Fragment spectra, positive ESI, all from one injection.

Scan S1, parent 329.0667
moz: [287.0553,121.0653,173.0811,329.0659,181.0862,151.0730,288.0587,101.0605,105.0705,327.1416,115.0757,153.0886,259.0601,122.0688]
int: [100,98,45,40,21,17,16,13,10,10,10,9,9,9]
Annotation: By mass alone: 115.0757 C6H11O2+, 105.0705 C8H9+, 101.0605 C5H9O2+. Ranked ion formulas (unconfirmed): C12H18NaO7S+ (73% of fragment height). Elutes at 6.5 min.

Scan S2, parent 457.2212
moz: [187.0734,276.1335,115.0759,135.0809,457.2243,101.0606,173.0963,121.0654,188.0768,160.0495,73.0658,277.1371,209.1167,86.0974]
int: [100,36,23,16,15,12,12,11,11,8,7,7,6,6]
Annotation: By mass alone: 115.0759 C6H11O2+, 101.0606 C5H9O2+, 86.0974 C5H12N+, 73.0658 C4H9O+. Elutes at 6.5 min.

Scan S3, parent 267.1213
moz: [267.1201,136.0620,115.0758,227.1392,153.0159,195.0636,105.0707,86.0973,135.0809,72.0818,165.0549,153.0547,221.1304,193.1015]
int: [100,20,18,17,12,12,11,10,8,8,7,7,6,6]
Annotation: By mass alone: 115.0758 C6H11O2+, 105.0707 C8H9+, 86.0973 C5H12N+, 72.0818 C4H10N+. Elutes at 6.5 min.

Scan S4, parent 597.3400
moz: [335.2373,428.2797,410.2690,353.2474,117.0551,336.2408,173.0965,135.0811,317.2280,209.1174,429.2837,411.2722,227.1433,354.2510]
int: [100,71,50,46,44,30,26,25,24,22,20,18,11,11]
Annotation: By mass alone: 117.0551 C5H9O3+. Elutes at 6.5 min.

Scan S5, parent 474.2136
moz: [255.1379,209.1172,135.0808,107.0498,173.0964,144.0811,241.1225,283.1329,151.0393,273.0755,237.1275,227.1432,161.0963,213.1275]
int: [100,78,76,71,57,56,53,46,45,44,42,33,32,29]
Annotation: By mass alone: 144.0811 C10H10N+, 107.0498 C7H7O+. Ranked ion formulas (unconfirmed): C25H32NO8+ (96% of fragment height). Elutes at 6.6 min.

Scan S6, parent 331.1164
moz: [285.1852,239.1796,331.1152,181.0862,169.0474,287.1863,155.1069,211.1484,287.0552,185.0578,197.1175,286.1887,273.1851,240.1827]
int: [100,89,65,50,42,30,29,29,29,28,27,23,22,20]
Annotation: No confident match or formula. Elutes at 6.6 min.

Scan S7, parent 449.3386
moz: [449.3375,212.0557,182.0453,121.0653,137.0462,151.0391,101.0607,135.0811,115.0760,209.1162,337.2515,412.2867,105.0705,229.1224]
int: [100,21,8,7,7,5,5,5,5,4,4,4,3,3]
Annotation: By mass alone: 115.0760 C6H11O2+, 105.0705 C8H9+, 101.0607 C5H9O2+. Elutes at 6.6 min.

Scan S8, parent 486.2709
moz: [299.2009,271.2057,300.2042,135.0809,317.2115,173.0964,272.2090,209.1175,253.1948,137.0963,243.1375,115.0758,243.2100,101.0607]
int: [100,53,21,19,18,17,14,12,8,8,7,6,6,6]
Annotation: By mass alone: 115.0758 C6H11O2+, 101.0607 C5H9O2+. Elutes at 6.6 min.

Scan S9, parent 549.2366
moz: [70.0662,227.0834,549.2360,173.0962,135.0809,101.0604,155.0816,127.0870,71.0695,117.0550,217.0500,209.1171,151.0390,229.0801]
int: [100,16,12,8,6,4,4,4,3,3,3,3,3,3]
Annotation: By mass alone: 70.0662 C4H8N+. Elutes at 6.6 min.

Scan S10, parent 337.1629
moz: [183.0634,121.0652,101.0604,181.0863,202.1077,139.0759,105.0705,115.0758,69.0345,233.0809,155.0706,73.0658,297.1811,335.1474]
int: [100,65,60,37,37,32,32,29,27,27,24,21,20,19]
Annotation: By mass alone: 115.0758 C6H11O2+, 105.0705 C8H9+, 101.0604 C5H9O2+, 73.0658 C4H9O+, 69.0345 C4H5O+. Elutes at 6.6 min.

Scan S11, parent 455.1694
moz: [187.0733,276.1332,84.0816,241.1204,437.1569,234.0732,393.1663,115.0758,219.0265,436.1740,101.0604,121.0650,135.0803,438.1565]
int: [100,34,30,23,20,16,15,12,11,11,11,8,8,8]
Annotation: By mass alone: 115.0758 C6H11O2+, 101.0604 C5H9O2+, 84.0816 C5H10N+. Elutes at 6.6 min.

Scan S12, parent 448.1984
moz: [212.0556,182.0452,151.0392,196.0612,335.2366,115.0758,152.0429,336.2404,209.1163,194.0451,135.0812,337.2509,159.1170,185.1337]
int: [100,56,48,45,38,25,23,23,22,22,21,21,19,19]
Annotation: Best ion formula, uncertain: C23H30NO8+. Confidence 0.65. Elutes at 6.6 min.
Annotated peaks: 115.0758 = C6H11O2+ | 151.0392 = C8H7O3+ | 159.1170 = C12H15+ | 182.0452 = C8H8NO4+ | 185.1337 = C14H17+ | 194.0451 = C9H8NO4+ | 196.0612 = C9H10NO4+ | 212.0556 = C9H10NO5+

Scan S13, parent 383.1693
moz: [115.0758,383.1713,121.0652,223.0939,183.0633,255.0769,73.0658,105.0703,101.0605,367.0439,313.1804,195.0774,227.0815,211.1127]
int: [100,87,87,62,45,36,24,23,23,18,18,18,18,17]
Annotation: By mass alone: 115.0758 C6H11O2+, 105.0703 C8H9+, 101.0605 C5H9O2+, 73.0658 C4H9O+. Elutes at 6.6 min.

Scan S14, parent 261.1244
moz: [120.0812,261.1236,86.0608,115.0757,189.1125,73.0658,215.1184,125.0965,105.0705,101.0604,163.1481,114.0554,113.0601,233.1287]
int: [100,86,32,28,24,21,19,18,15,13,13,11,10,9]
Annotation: C14H17N2O3+; most likely C14H16N2O3 as [M+H]+. No structure assigned. Likely class: Carboxylic acids and derivatives. A better scan would help confirm this. Confidence 0.86. Elutes at 6.6 min.
Annotated peaks: 73.0658 = C4H9O+ | 86.0608 = C4H8NO+ | 101.0604 = C5H9O2+ | 105.0705 = C8H9+ | 113.0601 = C6H9O2+ | 114.0554 = C5H8NO2+ | 115.0757 = C6H11O2+ | 120.0812 = C8H10N+ | 125.0965 = C8H13O+ | 215.1184 = C13H15N2O+ loss of CH2O2 | 233.1287 = C13H17N2O2+ loss of CO | 261.1236 = C14H17N2O3+ precursor
Ranked candidates for C14H16N2O3 [M+H]+: cyclo(Phe-4-Hyp), O=C1C(Cc2ccccc2)N=C(O)C2CC(O)CN12: 0.28 | cyclo(-L-Phe-D-6-Hyp), O=C1C(Cc2ccccc2)N=C(O)C2(O)CCCN12: 0.17 | O=C1NC(Cc2ccccc2)C(=O)N2CCC(O)C12: 0.05 | 3S-hydroxylcyclo(S-Pro-S-Phe), O=C1NC(Cc2ccccc2)C(=O)N2C(O)CCC12: 0.04 | something else: 0.46

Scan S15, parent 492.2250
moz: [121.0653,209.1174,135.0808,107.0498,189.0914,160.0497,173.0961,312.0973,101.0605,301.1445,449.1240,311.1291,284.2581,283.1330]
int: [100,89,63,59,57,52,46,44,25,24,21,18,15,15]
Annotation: By mass alone: 107.0498 C7H7O+, 101.0605 C5H9O2+. Elutes at 6.6 min.

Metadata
Sample origin: Fusarium fujikuroi
MS platform: Q Exactive
Treatment: conditioned medium of R. solanacearum GMI1000 (ralsolamycin producer)
Medium: low-nitrogen ICI medium (6 mM NH4NO3)
Material: culture extract
Title: Fusarium
Accession: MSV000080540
